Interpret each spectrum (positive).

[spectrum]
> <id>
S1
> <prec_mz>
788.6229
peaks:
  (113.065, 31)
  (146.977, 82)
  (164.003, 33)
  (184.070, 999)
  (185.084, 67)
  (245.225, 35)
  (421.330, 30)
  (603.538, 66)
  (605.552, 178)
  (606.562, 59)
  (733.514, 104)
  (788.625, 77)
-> Composition C44H87NO8P+; not identified further. This scan alone may not settle the call. Elutes at 642 s.

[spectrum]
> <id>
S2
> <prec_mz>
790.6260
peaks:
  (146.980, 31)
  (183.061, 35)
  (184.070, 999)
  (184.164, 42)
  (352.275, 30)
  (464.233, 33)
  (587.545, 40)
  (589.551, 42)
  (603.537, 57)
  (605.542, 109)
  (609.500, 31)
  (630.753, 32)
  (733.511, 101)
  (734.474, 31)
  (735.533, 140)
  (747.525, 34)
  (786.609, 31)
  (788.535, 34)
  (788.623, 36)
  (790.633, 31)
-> Ion formula probably C44H89NO8P+. Elutes at 669 s.

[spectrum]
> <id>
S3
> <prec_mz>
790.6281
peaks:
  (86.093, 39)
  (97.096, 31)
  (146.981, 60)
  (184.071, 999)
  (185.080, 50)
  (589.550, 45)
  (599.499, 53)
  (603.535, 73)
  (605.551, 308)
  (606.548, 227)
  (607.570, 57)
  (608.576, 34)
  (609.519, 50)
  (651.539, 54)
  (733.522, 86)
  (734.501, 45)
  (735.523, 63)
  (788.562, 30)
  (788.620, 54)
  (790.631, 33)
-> Composition C44H89NO8P+; not identified further. Elutes at 626 s.

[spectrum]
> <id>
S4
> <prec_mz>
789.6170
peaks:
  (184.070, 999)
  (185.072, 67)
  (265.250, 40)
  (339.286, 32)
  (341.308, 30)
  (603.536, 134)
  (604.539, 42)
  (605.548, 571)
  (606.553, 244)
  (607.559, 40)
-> Ion formula probably C44H87NO8P+. What was isolated is the M+1 isotope of that ion. Elutes at 535 s.

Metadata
Species: Homo sapiens
MS platform: maXis
Preparation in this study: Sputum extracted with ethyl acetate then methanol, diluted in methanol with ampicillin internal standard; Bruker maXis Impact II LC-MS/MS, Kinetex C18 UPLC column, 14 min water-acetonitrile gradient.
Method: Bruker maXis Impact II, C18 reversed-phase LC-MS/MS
Clinical group: cystic fibrosis
Extract: ethyl acetate and methanol
Material: sputum
Dataset: Longitudinal CF Sputum Samples
